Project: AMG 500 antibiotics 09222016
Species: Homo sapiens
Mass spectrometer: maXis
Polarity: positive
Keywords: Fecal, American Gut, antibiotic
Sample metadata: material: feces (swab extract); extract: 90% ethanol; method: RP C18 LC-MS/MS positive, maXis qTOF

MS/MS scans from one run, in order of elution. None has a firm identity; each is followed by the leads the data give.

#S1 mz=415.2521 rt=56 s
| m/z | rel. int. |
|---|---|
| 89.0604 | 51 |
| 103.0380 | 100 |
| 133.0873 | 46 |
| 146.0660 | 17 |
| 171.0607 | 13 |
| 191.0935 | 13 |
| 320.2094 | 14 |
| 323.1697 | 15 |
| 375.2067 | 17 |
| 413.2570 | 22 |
Likely Nonaethylene glycol, OCCOCCOCCOCCOCCOCCOCCOCCOCCO (C18H38O10, [M+H]+).

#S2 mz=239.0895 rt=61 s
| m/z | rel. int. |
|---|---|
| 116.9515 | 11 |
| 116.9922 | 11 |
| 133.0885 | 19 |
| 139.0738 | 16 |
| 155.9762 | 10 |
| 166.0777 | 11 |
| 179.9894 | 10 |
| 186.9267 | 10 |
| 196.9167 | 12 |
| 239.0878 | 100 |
Tentative composition C10H16NaO5+. This ion alone may not settle the call.

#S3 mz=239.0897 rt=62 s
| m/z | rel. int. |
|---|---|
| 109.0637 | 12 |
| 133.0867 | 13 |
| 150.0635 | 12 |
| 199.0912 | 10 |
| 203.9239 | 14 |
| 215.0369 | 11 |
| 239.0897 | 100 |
Tentative composition C10H16NaO5+. This ion alone may not settle the call.

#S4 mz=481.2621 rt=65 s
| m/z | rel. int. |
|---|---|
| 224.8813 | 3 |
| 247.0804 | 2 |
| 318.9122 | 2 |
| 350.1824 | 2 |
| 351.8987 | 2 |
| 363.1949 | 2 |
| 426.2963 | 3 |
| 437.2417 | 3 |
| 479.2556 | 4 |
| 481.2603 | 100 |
Tentative composition C20H42NaO11+. This ion alone may not settle the call.

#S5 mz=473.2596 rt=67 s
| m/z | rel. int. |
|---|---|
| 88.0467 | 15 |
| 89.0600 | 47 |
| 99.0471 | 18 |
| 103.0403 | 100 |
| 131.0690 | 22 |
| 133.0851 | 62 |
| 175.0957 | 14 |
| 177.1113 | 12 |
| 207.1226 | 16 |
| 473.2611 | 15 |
Ion formula C20H41O12+; adduct and structure open. (p = 0.95).
Fragment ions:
- m/z 89.0600 C4H9O2+
- m/z 131.0690 C6H11O3+
- m/z 133.0851 C6H13O3+
- m/z 175.0957 C8H15O4+
- m/z 177.1113 C8H17O4+
- m/z 207.1226 C9H19O5+
- m/z 473.2611 C20H41O12+ precursor

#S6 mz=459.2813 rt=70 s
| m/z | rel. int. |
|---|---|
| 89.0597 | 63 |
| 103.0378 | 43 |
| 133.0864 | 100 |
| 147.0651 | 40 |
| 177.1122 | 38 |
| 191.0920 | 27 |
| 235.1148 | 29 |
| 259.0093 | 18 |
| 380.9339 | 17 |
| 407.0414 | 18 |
Likely decaethylene glycol, OCCOCCOCCOCCOCCOCCOCCOCCOCCOCCO (C20H42O11, [M+H]+).

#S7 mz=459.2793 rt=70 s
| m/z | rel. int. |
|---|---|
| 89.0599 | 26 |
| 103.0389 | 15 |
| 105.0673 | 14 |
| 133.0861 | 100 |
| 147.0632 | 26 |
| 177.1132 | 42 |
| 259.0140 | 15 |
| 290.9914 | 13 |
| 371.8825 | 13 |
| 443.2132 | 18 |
Tentatively decaethylene glycol, OCCOCCOCCOCCOCCOCCOCCOCCOCCOCCO (C20H42O11, [M+H]+).

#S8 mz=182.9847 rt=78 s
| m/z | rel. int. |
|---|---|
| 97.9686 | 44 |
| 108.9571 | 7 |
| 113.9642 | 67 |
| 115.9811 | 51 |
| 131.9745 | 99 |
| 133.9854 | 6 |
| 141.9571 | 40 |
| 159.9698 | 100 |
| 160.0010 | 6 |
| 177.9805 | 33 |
Reads as inorganic or metal-containing ion. (p = 0.80)

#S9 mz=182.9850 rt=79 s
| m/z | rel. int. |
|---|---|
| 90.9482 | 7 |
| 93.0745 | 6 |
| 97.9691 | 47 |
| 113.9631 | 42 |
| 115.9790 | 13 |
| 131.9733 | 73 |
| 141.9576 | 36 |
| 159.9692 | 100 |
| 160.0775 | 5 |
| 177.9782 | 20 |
Reads as inorganic or metal-containing ion. (p = 0.80)

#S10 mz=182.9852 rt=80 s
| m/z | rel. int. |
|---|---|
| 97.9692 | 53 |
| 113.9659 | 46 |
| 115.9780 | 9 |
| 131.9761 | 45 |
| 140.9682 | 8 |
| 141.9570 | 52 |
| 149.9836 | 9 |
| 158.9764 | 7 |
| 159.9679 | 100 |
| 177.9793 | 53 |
Reads as inorganic or metal-containing ion. (p = 0.80)

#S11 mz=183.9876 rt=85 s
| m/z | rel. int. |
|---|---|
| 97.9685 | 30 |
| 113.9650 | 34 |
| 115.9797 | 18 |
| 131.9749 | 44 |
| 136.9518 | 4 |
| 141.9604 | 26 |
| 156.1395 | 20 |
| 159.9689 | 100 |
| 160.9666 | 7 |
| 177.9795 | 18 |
Reads as inorganic or metal-containing ion. (p = 0.80)

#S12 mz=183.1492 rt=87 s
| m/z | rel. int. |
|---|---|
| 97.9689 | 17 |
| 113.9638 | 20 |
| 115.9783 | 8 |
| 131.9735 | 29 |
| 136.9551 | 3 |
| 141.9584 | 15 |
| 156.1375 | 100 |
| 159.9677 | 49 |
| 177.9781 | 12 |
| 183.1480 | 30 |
C10H19N2O+; most likely C10H18N2O as [M+H]+. No structure assigned. Some main peaks are unassigned, so the spectrum may be mixed.

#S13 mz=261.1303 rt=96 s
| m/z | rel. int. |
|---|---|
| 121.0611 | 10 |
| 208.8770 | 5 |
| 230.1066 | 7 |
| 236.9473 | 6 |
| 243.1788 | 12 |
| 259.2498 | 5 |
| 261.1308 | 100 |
Tentative composition C10H22NaO6+. This ion alone may not settle the call.

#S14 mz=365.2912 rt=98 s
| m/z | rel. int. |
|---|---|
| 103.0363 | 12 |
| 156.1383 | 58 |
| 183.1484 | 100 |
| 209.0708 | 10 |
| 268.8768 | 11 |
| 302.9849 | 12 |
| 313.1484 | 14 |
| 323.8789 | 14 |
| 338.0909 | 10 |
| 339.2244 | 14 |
Ion formula C20H37N4O2+; adduct and structure open. This scan alone may not settle the call. (p = 0.95).
Fragment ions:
- m/z 156.1383 C9H18NO+
- m/z 183.1484 C10H19N2O+

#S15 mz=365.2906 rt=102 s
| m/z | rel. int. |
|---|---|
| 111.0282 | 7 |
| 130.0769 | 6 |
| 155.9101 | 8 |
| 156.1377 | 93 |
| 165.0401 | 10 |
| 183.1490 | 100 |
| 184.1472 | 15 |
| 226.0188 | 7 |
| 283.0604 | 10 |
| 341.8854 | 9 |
Tentative composition C20H37N4O2+. This ion alone may not settle the call. (p = 0.80).
Fragment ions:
- m/z 156.1377 C9H18NO+
- m/z 183.1490 C10H19N2O+

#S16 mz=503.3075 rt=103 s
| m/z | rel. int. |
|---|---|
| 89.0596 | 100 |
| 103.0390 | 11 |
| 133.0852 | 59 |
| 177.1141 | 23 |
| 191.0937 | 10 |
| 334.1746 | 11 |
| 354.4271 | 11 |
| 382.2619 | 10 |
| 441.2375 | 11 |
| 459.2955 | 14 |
Likely undecaethylene glycol, OCCOCCOCCOCCOCCOCCOCCOCCOCCOCCOCCO (C22H46O12, [M+H]+). Class: Organooxygen compounds. (p = 0.83).
Fragment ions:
- m/z 89.0596 C4H9O2+ from *CCOCCO
- m/z 103.0390 C4H7O3+
- m/z 133.0852 C6H13O3+ from *CCOCCOCCO
Structure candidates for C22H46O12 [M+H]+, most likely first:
- undecaethylene glycol, OCCOCCOCCOCCOCCOCCOCCOCCOCCOCCOCCO: 83%
- none of these: 17%

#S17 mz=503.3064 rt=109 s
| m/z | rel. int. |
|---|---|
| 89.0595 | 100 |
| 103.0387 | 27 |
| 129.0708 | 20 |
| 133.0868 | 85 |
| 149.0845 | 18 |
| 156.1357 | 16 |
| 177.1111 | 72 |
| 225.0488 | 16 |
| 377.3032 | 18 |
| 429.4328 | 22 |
Likely undecaethylene glycol, OCCOCCOCCOCCOCCOCCOCCOCCOCCOCCOCCO (C22H46O12, [M+H]+).

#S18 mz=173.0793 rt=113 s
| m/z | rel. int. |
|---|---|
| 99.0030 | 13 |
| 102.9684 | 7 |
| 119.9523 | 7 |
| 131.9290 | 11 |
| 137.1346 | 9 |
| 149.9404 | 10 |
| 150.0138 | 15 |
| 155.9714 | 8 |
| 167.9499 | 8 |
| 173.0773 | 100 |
Reads as inorganic or metal-containing ion. This scan alone may not settle the call. (p = 0.78)

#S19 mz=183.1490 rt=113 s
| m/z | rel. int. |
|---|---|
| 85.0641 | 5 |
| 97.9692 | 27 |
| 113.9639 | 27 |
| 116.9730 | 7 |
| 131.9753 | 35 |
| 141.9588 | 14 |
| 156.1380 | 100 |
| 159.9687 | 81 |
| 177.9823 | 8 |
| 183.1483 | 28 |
C10H19N2O+; most likely C10H18N2O as [M+H]+. No structure assigned. Some main peaks are unassigned, so the spectrum may be mixed.

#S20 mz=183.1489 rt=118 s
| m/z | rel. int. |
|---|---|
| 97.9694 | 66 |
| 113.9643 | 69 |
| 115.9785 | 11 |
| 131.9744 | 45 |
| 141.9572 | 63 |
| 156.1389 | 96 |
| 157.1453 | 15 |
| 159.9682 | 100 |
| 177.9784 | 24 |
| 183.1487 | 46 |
Ion formula C10H19N2O+; adduct and structure open. This scan alone may not settle the call. Some main peaks are unassigned, so the spectrum may be mixed.

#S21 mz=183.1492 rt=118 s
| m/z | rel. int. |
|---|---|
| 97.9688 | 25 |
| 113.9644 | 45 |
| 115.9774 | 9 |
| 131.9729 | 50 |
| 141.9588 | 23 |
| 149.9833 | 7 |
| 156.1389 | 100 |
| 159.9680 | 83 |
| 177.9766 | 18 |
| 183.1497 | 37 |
Ion formula C10H19N2O+; adduct and structure open. This scan alone may not settle the call. Some main peaks are unassigned, so the spectrum may be mixed.

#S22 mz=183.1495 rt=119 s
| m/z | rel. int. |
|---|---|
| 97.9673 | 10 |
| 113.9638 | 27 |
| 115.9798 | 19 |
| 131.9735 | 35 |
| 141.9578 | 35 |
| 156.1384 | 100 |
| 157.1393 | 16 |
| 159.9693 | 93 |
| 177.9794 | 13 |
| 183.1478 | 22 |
C10H19N2O+; most likely C10H18N2O as [M+H]+. No structure assigned. Some main peaks are unassigned, so the spectrum may be mixed.

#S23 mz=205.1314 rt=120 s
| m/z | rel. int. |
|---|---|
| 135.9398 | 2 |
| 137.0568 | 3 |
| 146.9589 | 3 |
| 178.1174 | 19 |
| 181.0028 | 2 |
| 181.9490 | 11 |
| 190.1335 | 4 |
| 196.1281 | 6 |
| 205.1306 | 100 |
Ion formula C10H18N2NaO+; adduct and structure open. This scan alone may not settle the call.

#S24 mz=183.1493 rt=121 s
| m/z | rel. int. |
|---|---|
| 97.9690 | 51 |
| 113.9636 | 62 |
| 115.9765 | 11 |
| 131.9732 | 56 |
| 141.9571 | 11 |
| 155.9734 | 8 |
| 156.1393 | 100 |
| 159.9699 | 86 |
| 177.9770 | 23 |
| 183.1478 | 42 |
Ion formula C10H19N2O+; adduct and structure open. This scan alone may not settle the call. Some main peaks are unassigned, so the spectrum may be mixed.

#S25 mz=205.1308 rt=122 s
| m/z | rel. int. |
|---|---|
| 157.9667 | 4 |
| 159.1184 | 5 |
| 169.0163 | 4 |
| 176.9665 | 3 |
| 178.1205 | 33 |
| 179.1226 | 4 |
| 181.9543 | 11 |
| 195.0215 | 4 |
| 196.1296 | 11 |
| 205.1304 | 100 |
Ion formula C10H18N2NaO+; adduct and structure open. This ion alone may not settle the call.

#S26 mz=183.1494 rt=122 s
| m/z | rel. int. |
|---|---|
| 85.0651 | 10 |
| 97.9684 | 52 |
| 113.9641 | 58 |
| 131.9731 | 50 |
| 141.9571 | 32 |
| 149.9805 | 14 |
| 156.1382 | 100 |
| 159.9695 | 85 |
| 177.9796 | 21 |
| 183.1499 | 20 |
C10H19N2O+; most likely C10H18N2O as [M+H]+. No structure assigned. Some main peaks are unassigned, so the spectrum may be mixed.

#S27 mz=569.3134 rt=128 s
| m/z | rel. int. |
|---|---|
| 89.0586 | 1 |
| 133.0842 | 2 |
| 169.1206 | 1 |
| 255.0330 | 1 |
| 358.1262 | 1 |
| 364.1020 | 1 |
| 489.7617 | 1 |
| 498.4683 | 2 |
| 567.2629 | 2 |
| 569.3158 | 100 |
Ion formula C24H50NaO13+; adduct and structure open. This ion alone may not settle the call.

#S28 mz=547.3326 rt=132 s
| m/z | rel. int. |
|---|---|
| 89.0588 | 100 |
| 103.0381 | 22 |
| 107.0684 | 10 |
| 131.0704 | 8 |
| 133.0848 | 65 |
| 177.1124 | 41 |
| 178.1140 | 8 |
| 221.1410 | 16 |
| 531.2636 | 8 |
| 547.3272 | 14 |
Likely dodecaethylene glycol, OCCOCCOCCOCCOCCOCCOCCOCCOCCOCCOCCOCCO (C24H50O13, [M+H]+). (p = 0.83).
Fragment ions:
- m/z 89.0588 C4H9O2+ from *CCOCCO
- m/z 103.0381 C4H7O3+
- m/z 131.0704 C6H11O3+
- m/z 133.0848 C6H13O3+ from *CCOCCOCCO
- m/z 177.1124 C8H17O4+ from *CCOCCOCCOCCO
- m/z 547.3272 C24H51O13+ precursor
Structure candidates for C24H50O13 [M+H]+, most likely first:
- dodecaethylene glycol, OCCOCCOCCOCCOCCOCCOCCOCCOCCOCCOCCOCCO: 83%
- OCCOCCOCCOCCOCCOCCCCOCCOCCOCCOCCOCCOO: 6%
- none of these: 11%

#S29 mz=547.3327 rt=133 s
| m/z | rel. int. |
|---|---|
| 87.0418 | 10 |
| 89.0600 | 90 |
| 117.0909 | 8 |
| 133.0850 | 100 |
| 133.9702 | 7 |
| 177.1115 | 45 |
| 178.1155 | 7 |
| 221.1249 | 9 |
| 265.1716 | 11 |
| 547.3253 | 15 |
Likely dodecaethylene glycol, OCCOCCOCCOCCOCCOCCOCCOCCOCCOCCOCCOCCO (C24H50O13, [M+H]+). Class: Organooxygen compounds. (p = 0.83).
Fragment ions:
- m/z 89.0600 C4H9O2+ from *CCOCCO
- m/z 117.0909 C6H13O2+
- m/z 133.0850 C6H13O3+ from *CCOCCOCCO
- m/z 177.1115 C8H17O4+ from *CCOCCOCCOCCO
Structure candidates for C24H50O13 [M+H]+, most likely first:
- dodecaethylene glycol, OCCOCCOCCOCCOCCOCCOCCOCCOCCOCCOCCOCCO: 83%
- OCCOCCOCCOCCOCCOCCCCOCCOCCOCCOCCOCCOO: 4%
- none of these: 13%

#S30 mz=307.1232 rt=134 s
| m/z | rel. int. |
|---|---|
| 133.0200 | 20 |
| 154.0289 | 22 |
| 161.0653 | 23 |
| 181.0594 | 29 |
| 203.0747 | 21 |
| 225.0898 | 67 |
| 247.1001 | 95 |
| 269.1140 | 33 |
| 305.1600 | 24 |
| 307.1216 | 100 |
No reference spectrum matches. No formula scored well. Losses from the precursor: C6H10O4 to 161.0653.

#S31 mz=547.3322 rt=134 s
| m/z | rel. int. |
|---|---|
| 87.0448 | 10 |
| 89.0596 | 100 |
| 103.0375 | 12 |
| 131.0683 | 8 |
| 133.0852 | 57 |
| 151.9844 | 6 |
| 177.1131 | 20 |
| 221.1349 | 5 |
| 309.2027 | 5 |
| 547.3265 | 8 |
Likely dodecaethylene glycol, OCCOCCOCCOCCOCCOCCOCCOCCOCCOCCOCCOCCO (C24H50O13, [M+H]+). This scan alone may not settle the call. (p = 0.77).
Fragment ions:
- m/z 87.0448 C4H7O2+
- m/z 89.0596 C4H9O2+ from *CCOCCO
- m/z 133.0852 C6H13O3+ from *CCOCCOCCO
- m/z 547.3265 C24H51O13+ precursor
Structure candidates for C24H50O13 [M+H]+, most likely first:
- dodecaethylene glycol, OCCOCCOCCOCCOCCOCCOCCOCCOCCOCCOCCOCCO: 77%
- OCCOCCOCCOCCOCCOCCCCOCCOCCOCCOCCOCCOO: 4%
- none of these: 19%

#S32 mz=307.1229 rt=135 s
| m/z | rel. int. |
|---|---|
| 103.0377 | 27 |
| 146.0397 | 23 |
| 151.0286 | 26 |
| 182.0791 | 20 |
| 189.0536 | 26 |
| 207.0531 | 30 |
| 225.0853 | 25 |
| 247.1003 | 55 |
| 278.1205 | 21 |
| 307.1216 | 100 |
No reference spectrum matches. No formula scored well. Losses from the precursor: C2H4O2 to 247.1003.

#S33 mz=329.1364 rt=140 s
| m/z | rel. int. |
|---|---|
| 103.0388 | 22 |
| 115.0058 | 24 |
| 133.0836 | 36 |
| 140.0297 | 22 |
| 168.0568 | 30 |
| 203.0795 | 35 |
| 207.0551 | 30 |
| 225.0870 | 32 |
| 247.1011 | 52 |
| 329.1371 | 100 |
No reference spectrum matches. No formula scored well. By mass alone: 103.0388 C4H7O3+.

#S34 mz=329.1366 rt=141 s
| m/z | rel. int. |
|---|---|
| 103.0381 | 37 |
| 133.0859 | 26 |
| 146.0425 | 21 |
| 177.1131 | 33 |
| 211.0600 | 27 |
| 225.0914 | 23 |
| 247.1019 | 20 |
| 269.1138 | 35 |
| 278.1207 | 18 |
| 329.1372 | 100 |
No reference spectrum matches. No formula scored well. Losses from the precursor: C2H4O2 to 269.1138. By mass alone: 133.0859 C6H13O3+, 103.0381 C4H7O3+.
